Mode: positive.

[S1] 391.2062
112.0768 = 100% <C6H10NO+>
232.1199 = 85% <C10H18NO5+>
355.1881 = 82% <C17H27N2O6+ (2 H2O lost)>
120.0805 = 46% <C8H10N+>
229.1556 = 37% <C11H21N2O3+>
331.6725 = 33%
214.1089 = 33% <C10H16NO4+>
271.1630 = 30%
196.0941 = 28%
129.1019 = 26% <C6H13N2O+>
166.0879 = 26% <C9H12NO2+>
332.1783 = 23%
110.0706 = 19%
142.0868 = 19% <C7H12NO2+>
157.1060 = 18%
183.1507 = 17% <C10H19N2O+>
224.0889 = 16%
136.0750 = 15% <C8H10NO+>
-> Ion C17H31N2O8+, likely [M+H]+ of C17H30N2O8; structure open. Class: Carboxylic acids and derivatives. This scan alone may not settle the call. Retention 170 s.

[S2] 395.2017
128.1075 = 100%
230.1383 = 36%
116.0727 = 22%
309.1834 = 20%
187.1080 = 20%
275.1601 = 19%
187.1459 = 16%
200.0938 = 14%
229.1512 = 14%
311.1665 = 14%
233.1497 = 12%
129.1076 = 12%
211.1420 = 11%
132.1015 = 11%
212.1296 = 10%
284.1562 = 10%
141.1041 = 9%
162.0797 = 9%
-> Mass differences fit C6H10O5 to 233.1497. Formula: undetermined. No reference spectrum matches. Retention 69 s.

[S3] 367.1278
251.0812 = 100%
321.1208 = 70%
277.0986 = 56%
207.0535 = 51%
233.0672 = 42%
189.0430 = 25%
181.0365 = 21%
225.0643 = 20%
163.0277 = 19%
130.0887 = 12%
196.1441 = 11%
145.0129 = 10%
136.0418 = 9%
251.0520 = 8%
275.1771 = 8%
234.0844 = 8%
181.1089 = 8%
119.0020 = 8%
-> Candidate ion formulas, none certain: C12H23N4O7S+ 0.13. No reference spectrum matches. Retention 122 s.

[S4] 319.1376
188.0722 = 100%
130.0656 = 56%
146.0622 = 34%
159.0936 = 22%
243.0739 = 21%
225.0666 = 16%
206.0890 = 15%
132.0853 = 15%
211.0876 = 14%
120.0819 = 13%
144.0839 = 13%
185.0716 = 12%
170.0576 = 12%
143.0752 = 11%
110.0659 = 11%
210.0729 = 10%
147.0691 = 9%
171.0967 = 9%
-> Low-mass fragments fit 130.0656 C9H8N+, 120.0819 C8H10N+. Possible markers: 130.0656 (indole methylene). Formula: undetermined. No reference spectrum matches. Retention 92 s.

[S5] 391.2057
230.1392 = 100% <C11H20NO4+>
212.1256 = 19%
307.1620 = 18%
355.1857 = 15% <C17H27N2O6+ (2 H2O lost)>
194.1182 = 13% <C11H16NO2+>
216.1272 = 13%
309.1791 = 10%
180.1013 = 7% <C10H14NO2+>
248.1473 = 7%
116.0733 = 7%
339.1911 = 6%
136.0781 = 6%
164.1081 = 6% <C10H14NO+>
229.1505 = 6%
210.1088 = 6%
184.0918 = 5%
138.0568 = 5% <C7H8NO2+>
150.0919 = 5% <C9H12NO+>
-> Ion C17H31N2O8+, likely [M+H]+ of C17H30N2O8; structure open. Class: Carboxylic acids and derivatives. Retention 77 s.
Ranked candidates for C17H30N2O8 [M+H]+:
- CC(C)CC(NCC(=O)C(O)C(O)C(O)CO)C(=O)N1CCCC1C(=O)O (in silico) (0.17)
- CCC(C)C(NCC(=O)C(O)C(O)C(O)CO)C(=O)N1CCCC1C(=O)O (in silico) (0.03)
- something else (0.80)

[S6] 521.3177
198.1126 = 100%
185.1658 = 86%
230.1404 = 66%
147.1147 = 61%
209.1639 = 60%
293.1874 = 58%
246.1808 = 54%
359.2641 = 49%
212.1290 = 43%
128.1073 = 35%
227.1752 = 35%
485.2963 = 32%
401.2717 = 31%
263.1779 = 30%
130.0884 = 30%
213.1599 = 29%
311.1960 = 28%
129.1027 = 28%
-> Mass differences fit 2 H2O to 485.2963, C6H10O5 to 359.2641. Formula: undetermined. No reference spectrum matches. Retention 144 s.

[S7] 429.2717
203.1029 = 100% <C8H15N2O4+>
166.0871 = 26% <C9H12NO2+>
120.0797 = 15% <C8H10N+>
116.0709 = 15% <C5H10NO2+>
199.1805 = 12% <C11H23N2O+>
129.1019 = 11% <C6H13N2O+>
229.1531 = 11%
215.1384 = 10% <C10H19N2O3+>
204.1086 = 10%
187.1151 = 9%
216.1238 = 9% <C10H18NO4+>
117.0704 = 9% <C9H9+>
98.0561 = 7%
230.1602 = 7%
267.1414 = 7%
116.0528 = 6%
166.0603 = 6% <C7H8N3O2+>
130.0855 = 6%
-> Ion C20H37N4O6+, likely [M+H]+ of C20H36N4O6; structure open. This scan alone may not settle the call. Retention 127 s.

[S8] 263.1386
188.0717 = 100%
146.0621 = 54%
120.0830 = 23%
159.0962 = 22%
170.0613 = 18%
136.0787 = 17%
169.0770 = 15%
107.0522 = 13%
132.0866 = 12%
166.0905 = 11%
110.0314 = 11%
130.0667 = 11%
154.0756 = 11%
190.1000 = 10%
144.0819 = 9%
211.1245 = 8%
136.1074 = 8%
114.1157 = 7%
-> Ion C14H19N2O3+, likely [M+H]+ of C14H18N2O3; structure open. Much of the strong signal is not assigned to this ion. Retention 72 s.

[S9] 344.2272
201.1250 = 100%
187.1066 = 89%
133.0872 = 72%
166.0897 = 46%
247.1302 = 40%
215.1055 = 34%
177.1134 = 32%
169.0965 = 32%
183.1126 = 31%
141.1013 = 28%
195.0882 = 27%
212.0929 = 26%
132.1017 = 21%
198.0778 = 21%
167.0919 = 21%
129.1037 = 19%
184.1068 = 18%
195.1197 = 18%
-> Low-mass fragments fit 129.1037 C6H13N2O+. Candidate ion formulas, none certain: C15H30N5O4+ 0.44. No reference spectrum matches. Retention 152 s.

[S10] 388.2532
133.0869 = 100% <C6H13O3+ from *CCOCCOCCO>
177.1126 = 36% <C8H17O4+ from *CCOCCOCCOCCO>
371.2264 = 33% <C16H35O9+ (NH3 lost)>
129.1029 = 28%
110.0729 = 19%
120.0813 = 12%
201.1295 = 11% <C14H17O+>
235.1189 = 11%
188.0703 = 9%
195.0863 = 9% <C7H15O6+>
138.0924 = 8%
183.1532 = 8%
132.0813 = 8%
221.1386 = 8%
229.1514 = 8%
158.0980 = 7% <C11H12N+>
239.1459 = 7%
96.0819 = 7%
-> Likely Octaethylene glycol, OCCOCCOCCOCCOCCOCCOCCOCCO (C16H34O9, [M+NH4]+). Retention 160 s.
Ranked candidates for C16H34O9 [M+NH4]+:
- Octaethylene glycol, OCCOCCOCCOCCOCCOCCOCCOCCO (0.83)
- something else (0.17)

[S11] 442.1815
200.0685 = 100%
217.0954 = 53%
246.0774 = 47% <C13H12NO4+>
263.1047 = 40% <C13H15N2O4+>
175.0890 = 31%
215.1393 = 28% <C10H19N2O3+>
120.0826 = 26% <C8H10N+>
221.0951 = 19%
181.0970 = 18% <C9H13N2O2+>
166.0879 = 13% <C9H12NO2+>
264.1037 = 13% <C17H14NO2+>
218.0988 = 13%
189.1027 = 13% <C11H13N2O+>
165.0682 = 12%
270.1503 = 12% <C17H20NO2+>
121.0308 = 10%
245.1073 = 10% <C17H13N2+>
233.1005 = 10%
-> Ion formula probably C19H28N3O9+. Retention 85 s.

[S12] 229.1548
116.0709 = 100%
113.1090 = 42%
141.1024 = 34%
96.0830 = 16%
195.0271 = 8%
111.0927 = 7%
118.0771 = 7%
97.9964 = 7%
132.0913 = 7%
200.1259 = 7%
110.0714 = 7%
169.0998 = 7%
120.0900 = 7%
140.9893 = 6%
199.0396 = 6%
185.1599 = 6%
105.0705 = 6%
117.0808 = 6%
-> Low-mass fragments fit 116.0709 C5H10NO2+, 113.1090 C6H13N2+, 111.0927 C6H11N2+. Candidate ion formulas, none certain: C11H21N2O3+ 0.39. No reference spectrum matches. Retention 70 s.

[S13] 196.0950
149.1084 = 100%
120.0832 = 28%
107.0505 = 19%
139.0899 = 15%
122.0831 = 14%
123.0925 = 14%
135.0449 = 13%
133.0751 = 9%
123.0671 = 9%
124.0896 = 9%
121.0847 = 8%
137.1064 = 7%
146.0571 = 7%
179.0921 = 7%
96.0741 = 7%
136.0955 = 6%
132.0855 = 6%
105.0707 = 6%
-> Ion formula probably C10H14NO3+. The call may need more than this one scan. Much of the strong signal is not assigned to this ion. Retention 156 s.

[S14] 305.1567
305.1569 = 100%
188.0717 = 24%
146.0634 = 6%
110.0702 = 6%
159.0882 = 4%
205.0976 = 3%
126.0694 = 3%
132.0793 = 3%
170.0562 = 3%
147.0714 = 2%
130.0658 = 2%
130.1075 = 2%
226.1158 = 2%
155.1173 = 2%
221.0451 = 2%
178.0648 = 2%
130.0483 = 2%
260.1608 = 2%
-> Formula: undetermined. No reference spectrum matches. Retention 106 s.

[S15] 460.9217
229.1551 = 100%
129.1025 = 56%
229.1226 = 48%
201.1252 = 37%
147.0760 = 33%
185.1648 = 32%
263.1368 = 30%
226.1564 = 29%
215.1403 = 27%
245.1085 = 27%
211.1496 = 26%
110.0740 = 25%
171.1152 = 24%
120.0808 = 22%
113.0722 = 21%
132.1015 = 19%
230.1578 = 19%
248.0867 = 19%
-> Low-mass fragments fit 147.0760 C5H11N2O3+, 113.0722 C5H9N2O+. Formula: undetermined. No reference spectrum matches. Retention 157 s.

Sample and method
Mass spectrometer: maXis
Study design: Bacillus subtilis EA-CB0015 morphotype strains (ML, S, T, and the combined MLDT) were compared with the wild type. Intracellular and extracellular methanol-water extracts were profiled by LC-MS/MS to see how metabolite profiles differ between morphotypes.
This injection: run type: blank
Project: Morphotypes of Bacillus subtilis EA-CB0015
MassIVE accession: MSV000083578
